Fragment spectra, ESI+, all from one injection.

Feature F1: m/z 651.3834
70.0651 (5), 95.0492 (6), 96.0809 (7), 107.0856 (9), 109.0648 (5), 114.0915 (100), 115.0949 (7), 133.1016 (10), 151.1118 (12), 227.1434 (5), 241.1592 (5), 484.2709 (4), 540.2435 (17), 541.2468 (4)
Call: Fragments with one fitting formula: 151.1118 C10H15O+, 133.1016 C10H13+, 114.0915 C6H12NO+. Tentative formulas, best first: C34H55N2O10+, score 0.11. Eluted at 14.2 min.

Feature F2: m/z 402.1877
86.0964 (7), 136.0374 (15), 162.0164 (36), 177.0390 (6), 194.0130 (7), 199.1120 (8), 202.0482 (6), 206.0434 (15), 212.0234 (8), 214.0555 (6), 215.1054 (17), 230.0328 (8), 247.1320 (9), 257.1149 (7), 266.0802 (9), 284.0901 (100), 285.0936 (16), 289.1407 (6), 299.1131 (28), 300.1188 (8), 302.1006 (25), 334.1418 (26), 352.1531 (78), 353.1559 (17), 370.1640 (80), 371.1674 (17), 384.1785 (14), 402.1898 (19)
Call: Neutral losses: H2O to 384.1785, CH4O to 370.1640. Ion C20H29NNaO6+, likely [M+Na]+ of C20H29NO6; structure open. (p = 0.80). Eluted at 13.9 min.

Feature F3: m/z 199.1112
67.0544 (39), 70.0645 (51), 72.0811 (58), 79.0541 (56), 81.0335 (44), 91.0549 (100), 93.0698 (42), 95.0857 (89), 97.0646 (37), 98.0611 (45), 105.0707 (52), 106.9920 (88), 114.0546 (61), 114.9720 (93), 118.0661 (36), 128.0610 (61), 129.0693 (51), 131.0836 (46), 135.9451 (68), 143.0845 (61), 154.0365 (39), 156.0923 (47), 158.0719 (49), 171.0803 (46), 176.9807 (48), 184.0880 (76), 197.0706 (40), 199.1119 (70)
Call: Neutral losses: C2H4 to 171.0803. Fragments with one fitting formula: 95.0857 C7H11+, 91.0549 C7H7+, 79.0541 C6H7+. Possible markers: 91.0549 (benzyl or tropylium). Eluted at 13.6 min.

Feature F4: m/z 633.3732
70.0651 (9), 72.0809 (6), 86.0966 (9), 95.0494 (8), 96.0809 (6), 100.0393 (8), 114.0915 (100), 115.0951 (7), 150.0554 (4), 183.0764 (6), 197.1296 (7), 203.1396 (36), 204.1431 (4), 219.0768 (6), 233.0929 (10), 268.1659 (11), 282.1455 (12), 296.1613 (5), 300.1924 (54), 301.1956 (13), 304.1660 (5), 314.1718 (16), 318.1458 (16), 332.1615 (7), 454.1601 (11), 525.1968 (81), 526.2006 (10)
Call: Fragments with one fitting formula: 114.0915 C6H12NO+, 86.0966 C5H12N+, 70.0651 C4H8N+. Eluted at 14.1 min.

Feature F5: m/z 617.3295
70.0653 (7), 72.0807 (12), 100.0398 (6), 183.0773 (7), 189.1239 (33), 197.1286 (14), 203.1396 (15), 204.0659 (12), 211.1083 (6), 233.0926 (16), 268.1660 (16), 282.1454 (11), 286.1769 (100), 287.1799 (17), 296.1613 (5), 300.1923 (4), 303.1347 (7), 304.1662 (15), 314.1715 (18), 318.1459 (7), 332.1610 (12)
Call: Fragments with one fitting formula: 100.0398 C4H6NO2+, 72.0807 C4H10N+, 70.0653 C4H8N+. Eluted at 14.2 min.

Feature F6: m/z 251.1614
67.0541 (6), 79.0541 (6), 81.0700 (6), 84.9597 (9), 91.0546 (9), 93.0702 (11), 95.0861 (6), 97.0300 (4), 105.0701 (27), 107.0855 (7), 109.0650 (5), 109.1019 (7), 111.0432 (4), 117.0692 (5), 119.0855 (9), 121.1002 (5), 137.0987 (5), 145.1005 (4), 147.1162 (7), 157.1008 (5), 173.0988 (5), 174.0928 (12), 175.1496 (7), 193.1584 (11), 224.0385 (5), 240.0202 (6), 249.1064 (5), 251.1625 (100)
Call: Fragments with one fitting formula: 109.1019 C8H13+, 95.0861 C7H11+, 81.0700 C6H9+. Eluted at 14.4 min.

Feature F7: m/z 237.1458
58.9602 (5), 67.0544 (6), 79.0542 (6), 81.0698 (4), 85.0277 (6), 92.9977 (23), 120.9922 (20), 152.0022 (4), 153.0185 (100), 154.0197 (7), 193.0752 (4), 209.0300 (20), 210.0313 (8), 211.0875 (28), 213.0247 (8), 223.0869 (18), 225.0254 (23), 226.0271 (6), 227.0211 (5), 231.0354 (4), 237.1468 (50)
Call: Ion formula probably C12H22NaO3+. This spectrum alone may not be enough to confirm it. Much of the strong signal is not assigned to this ion. Eluted at 13.7 min.

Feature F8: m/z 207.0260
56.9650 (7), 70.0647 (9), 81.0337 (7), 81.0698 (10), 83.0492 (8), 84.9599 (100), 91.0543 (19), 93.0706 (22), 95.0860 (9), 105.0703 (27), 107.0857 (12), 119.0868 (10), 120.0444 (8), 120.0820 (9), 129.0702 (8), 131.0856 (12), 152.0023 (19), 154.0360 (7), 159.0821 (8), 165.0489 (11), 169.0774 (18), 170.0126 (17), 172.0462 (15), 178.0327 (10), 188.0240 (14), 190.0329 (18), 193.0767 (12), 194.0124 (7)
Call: Composition C8H8NaO5+; not identified further. Another ion of the same compound would help confirm this. Much of the strong signal is not assigned to this ion. Eluted at 13.7 min.

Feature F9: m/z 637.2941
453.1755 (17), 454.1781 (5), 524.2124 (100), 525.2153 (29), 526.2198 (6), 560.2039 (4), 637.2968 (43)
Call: Ion C30H42N6NaO8+, likely [M+Na]+ of C30H42N6O8; structure open. Another ion of the same compound would help confirm this. (p = 0.86). Eluted at 13.5 min.

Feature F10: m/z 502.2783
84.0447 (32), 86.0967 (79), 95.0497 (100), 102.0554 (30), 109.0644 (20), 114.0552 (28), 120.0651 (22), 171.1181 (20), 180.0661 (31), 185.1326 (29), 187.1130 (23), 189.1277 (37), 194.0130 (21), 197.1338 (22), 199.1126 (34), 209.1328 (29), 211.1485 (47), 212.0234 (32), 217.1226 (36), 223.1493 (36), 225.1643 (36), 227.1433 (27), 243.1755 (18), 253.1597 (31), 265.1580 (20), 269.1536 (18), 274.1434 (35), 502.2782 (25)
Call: Ion formula probably C28H40NO7+. (p = 0.63). Eluted at 14.2 min.

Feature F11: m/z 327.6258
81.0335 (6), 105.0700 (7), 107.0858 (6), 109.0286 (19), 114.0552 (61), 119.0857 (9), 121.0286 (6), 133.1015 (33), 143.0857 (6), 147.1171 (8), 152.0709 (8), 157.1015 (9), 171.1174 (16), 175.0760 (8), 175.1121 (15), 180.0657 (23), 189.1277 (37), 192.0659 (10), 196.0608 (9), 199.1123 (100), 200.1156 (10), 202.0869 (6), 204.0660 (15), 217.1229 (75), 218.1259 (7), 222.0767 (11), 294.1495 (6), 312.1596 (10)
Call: Fragments with one fitting formula: 119.0857 C9H11+, 114.0552 C5H8NO2+, 109.0286 C6H5O2+. Eluted at 14.0 min.

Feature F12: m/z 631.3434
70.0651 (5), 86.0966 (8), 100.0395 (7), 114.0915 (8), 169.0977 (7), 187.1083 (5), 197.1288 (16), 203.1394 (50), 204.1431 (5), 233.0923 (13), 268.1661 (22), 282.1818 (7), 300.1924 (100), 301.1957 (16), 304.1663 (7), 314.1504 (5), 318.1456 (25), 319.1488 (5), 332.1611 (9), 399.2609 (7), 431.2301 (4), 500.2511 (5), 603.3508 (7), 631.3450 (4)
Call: Tentatively Cc1ccc(C(=O)NC2C(=O)NC(C(C)C)C(=O)N3CCCC3C(=O)N(C)CC(=O)N(C)C(C(C)C)C(=O)OC2C)c(N)c1O or a related isomer (C31H46N6O8, [M+H]+). Class: Peptidomimetics. (p = 0.55). Eluted at 14.3 min.
Candidates for C31H46N6O8 [M+H]+, with the chance of each: 55% Cc1ccc(C(=O)NC2C(=O)NC(C(C)C)C(=O)N3CCCC3C(=O)N(C)CC(=O)N(C)C(C(C)C)C(=O)OC2C)c(N)c1O | 45% other

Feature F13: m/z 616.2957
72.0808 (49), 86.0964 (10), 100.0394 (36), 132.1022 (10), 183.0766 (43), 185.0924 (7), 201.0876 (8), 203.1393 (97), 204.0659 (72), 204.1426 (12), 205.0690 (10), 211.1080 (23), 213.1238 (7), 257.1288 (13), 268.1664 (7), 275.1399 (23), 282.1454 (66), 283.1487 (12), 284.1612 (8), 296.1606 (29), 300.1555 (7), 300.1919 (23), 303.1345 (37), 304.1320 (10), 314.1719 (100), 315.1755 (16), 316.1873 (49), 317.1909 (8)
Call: Fragments with one fitting formula: 100.0394 C4H6NO2+, 86.0964 C5H12N+, 72.0808 C4H10N+. Eluted at 13.9 min.

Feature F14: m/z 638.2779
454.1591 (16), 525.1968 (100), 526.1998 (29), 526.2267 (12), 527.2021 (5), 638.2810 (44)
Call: Ion formula probably C30H41N5NaO9+. (p = 0.60). Eluted at 13.9 min.

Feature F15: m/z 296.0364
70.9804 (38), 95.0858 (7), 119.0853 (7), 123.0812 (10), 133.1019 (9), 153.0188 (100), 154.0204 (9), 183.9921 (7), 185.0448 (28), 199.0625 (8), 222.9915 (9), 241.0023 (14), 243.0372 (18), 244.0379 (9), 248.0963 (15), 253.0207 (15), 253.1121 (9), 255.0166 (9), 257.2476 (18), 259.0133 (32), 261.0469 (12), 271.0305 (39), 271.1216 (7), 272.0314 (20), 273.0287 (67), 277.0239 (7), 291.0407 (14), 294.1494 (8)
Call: Fragments with one fitting formula: 95.0858 C7H11+. Eluted at 13.8 min.

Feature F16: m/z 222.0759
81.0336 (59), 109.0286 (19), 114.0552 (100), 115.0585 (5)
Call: Ion C11H12NO4+, likely [M+H]+ of C11H11NO4; structure open. (p = 0.87). Eluted at 13.6 min.

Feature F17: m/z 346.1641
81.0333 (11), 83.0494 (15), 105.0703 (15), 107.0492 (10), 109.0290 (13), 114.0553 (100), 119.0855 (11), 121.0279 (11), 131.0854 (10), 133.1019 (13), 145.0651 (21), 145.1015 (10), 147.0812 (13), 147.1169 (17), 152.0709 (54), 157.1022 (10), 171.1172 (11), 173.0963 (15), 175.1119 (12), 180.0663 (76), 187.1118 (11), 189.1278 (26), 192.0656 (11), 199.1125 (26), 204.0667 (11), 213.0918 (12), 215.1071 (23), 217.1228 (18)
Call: Neutral losses: C5H7NO3 to 217.1228. Ion C19H24NO5+, likely [M+H]+ of C19H23NO5; structure open. (p = 0.81). Eluted at 14.4 min.

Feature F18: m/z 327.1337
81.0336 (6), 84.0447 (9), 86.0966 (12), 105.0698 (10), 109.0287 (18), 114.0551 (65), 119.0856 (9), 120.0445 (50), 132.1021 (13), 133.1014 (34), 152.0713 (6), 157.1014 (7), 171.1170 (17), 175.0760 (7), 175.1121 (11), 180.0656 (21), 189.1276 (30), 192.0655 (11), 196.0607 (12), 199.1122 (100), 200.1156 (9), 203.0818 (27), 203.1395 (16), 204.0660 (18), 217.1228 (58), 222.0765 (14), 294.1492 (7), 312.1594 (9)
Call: Fragments with one fitting formula: 133.1014 C10H13+, 114.0551 C5H8NO2+, 109.0287 C6H5O2+. Tentative formulas, best first: C18H19N2O4+, score 0.80. Top candidate: [M+H]+ of C18H18N2O4. Eluted at 13.5 min.

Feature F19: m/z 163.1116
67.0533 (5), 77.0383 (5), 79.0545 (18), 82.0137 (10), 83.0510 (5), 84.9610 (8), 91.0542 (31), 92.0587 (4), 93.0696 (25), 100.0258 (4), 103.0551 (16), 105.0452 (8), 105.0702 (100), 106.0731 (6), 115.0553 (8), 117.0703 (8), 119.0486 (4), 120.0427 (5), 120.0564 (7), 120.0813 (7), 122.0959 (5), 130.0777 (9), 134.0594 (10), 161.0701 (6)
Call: Ion C11H15O+, likely [M+H]+ of C11H14O; structure open. (p = 0.70). Eluted at 13.5 min.
Candidates for C11H14O [M+H]+, with the chance of each: 16% CC1=CC2=CC(=O)CCC2CC1 | 5% 4-(4-Methylphenyl)-2-butanone, CC(=O)CCc1ccc(C)cc1 | 79% other

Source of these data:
Organism: Streptomyces
MS platform: maXis
Preparation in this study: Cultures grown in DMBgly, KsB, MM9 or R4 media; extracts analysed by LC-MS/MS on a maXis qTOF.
Medium: R4
Strain: DH12
Data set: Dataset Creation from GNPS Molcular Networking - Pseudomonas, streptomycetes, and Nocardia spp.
Keywords: paired omics, Pseudomonas, Nocardia, Streptomycetes
